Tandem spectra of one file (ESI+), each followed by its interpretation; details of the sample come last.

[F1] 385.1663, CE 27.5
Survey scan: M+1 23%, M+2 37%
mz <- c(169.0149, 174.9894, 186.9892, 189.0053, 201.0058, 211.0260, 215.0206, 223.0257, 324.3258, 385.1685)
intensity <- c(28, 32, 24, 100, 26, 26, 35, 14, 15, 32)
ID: Not annotated. It comes off at 8.0 min.

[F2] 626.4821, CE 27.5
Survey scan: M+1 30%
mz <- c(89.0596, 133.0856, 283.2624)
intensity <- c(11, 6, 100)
label <- c("C4H9O2+", "C6H13O3+", "C18H35O2+")
ID: [M+NH4]+ of C32H64O10; probably CCCCCCCCCCCCCCCC(=O)OCCOCCOCCOCCOCCOCCOCCOCCO or a near isomer. It comes off at 7.9 min.
Candidates for C32H64O10 [M+NH4]+, with the chance of each: CCCCCCCCCCCCCCCC(=O)OCCOCCOCCOCCOCCOCCOCCOCCO (78%); something else (22%)

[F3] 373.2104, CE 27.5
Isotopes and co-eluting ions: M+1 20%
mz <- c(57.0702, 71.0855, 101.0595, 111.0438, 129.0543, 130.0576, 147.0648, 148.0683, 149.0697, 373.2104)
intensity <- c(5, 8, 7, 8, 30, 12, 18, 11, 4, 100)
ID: Small ions: 129.0543 C6H9O3+, 111.0438 C6H7O2+, 101.0595 C5H9O2+, 71.0855 C5H11+, 57.0702 C4H9+. It comes off at 8.0 min.

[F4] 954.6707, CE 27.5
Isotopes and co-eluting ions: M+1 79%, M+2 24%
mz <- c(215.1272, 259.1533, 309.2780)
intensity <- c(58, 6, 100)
label <- c("C11H19O4+", "C13H23O5+", "C20H37O2+")
ID: Ion C49H96NO16+, likely [M+NH4]+ of C49H92O16; structure open. A better scan would help confirm this. It comes off at 8.0 min.
Candidates for C49H92O16 [M+NH4]+, with the chance of each: CCCCCCCCC=CCCCCCCCC(=O)OCCOCCOCCOCCOCCOCCOCCOCCOCCOCCOCCOC(=O)CCCCCCCC(=O)O (in silico) (14%); something else (86%)

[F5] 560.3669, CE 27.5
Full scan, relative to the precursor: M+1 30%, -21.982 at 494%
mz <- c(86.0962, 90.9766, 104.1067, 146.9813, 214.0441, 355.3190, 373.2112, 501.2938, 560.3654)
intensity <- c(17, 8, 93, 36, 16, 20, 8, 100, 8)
label <- c("C5H12N+", NA, "C5H14NO+", "C2H5NaO4P+", NA, "C22H43O3+", "C17H35NaO5P+", "C24H47NaO7P+ loss of C3H9N", "C27H56NNaO7P+ precursor")
ID: Likely the lipid LPC 19:0 (C27H56NO7P, [M+Na]+). It comes off at 8.0 min.

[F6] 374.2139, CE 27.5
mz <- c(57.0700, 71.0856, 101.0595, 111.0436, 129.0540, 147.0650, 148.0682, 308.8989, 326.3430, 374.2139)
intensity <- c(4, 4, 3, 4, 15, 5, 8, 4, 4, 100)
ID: Small ions: 147.0650 C6H11O4+, 129.0540 C6H9O3+, 111.0436 C6H7O2+, 101.0595 C5H9O2+, 71.0856 C5H11+, 57.0700 C4H9+. It comes off at 8.0 min.

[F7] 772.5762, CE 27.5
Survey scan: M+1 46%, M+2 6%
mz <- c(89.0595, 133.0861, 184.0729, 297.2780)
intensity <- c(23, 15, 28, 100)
label <- c("C4H9O2+", "C6H13O3+", NA, "C19H37O2+")
ID: Ion C39H82NO13+, likely [M+NH4]+ of C39H78O13; structure open. It comes off at 8.0 min.
Candidates for C39H78O13 [M+NH4]+, with the chance of each: CCCCCCCCCCCCCCCCC(=O)OCCOCCOCCOCCOCCOCCOCCOCCOCCOCCOCCO (in silico) (19%); something else (81%)

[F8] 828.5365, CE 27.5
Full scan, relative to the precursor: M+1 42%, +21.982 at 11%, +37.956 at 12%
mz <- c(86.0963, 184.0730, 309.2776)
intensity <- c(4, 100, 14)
label <- c("C5H12N+", NA, "C20H37O2+")
ID: Best ion formula, uncertain: C44H79NO11P+. It comes off at 7.9 min.

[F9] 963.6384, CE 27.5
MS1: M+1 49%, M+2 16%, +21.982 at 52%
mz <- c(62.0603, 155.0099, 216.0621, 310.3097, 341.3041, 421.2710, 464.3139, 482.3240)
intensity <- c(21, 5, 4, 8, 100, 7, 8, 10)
label <- c("C2H8NO+", "C3H8O5P+", "C5H15NO6P+", "C20H40NO+", "C21H41O3+", "C21H42O6P+", NA, NA)
ID: Best ion formula, uncertain: C46H97N2O14P2+. It comes off at 7.9 min.

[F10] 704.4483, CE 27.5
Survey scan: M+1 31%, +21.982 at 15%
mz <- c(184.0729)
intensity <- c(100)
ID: Ion C36H67NO10P+, likely [M+H]+ of C36H66NO10P; structure open. It comes off at 7.9 min.

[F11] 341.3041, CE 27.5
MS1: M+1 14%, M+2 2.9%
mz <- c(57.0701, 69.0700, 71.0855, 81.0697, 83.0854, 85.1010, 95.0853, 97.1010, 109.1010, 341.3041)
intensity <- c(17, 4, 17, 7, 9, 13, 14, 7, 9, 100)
label <- c("C4H9+", "C5H9+", "C5H11+", "C6H9+", "C6H11+", "C6H13+", "C7H11+", "C7H13+", "C8H13+", "C21H41O3+ precursor")
ID: Likely the lipid MG 18:0 (C21H42O4, [M+H-H2O]+). It comes off at 7.9 min.

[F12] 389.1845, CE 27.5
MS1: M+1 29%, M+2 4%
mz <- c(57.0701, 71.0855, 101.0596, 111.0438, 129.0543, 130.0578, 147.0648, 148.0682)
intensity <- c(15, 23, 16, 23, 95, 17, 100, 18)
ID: Small ions: 129.0543 C6H9O3+, 111.0438 C6H7O2+, 101.0596 C5H9O2+, 71.0855 C5H11+, 57.0701 C4H9+. Ranked ion formulas (unconfirmed): C16H29N4O5S+ 0.31. It comes off at 8.0 min.

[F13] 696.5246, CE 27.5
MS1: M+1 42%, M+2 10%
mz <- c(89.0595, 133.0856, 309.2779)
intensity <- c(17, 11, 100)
label <- c("C4H9O2+", "C6H13O3+", "C20H37O2+")
ID: [M+NH4]+ of C36H70O11; a weak lead is CCCCCCCCC=CCCCCCCCC(=O)OCCOCCOCCOCCOCCOCCOCCOCCOCCO or something close to it. Class: Fatty Acyls. It comes off at 8.0 min.
Candidates for C36H70O11 [M+NH4]+, with the chance of each: CCCCCCCCC=CCCCCCCCC(=O)OCCOCCOCCOCCOCCOCCOCCOCCOCCO (65%); something else (35%)

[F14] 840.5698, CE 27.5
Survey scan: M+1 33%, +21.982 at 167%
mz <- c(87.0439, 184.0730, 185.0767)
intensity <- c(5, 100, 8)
label <- c("C4H7O2+", NA, NA)
ID: Best ion formula, uncertain: C46H83NO10P+. It comes off at 7.9 min.
Candidates for C46H83NO10P [M+H]+, with the chance of each: CCCCCC=CCC1OC1CCCCCCCC(=O)OC(COC(=O)CCCCCCCCCCc1oc(CCC)c(C)c1C)COP(=O)(O)OCC[N+](C)(C)C (4%); CCCCCC=CCC1OC1CCCCCCCC(=O)OC(COC(=O)CCCCCCCCc1oc(CCCCC)c(C)c1C)COP(=O)(O)OCC[N+](C)(C)C (4%); CCCCCC=CCC1OC1CCCCCCCC(=O)OCC(COP(=O)(O)OCC[N+](C)(C)C)OC(=O)CCCCCCCCCCc1oc(CCC)c(C)c1C (4%); CCCCCC1OC1CC=CCCCCCCCC(=O)OCC(COP(=O)(O)OCC[N+](C)(C)C)OC(=O)CCCCCCCCCCc1oc(CCC)c(C)c1C (3%); something else (85%)

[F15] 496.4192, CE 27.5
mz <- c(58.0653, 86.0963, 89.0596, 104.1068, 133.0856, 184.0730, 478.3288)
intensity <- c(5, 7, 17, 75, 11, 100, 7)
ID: Small ions: 133.0856 C6H13O3+, 104.1068 C5H14NO+, 89.0596 C4H9O2+, 86.0963 C5H12N+, 58.0653 C3H8N+. Commonly read as 104.1068 (choline), 89.0596 (polyethylene glycol unit), though other structures fit. The spectrum may be mixed. It comes off at 7.9 min.

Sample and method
Mass spectrometer: Thermo Q Exactive Orbitrap
Study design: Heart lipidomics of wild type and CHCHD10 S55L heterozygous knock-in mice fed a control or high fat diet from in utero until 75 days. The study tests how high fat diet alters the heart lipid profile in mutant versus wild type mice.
Run type: pooled QC
Method: positive mode
Sample: chromatography: Reversed phase; Imtakt Cadenza CD-C18 (150 x 2.1mm, 3um); material: Heart; treatment: Control Diet
Project: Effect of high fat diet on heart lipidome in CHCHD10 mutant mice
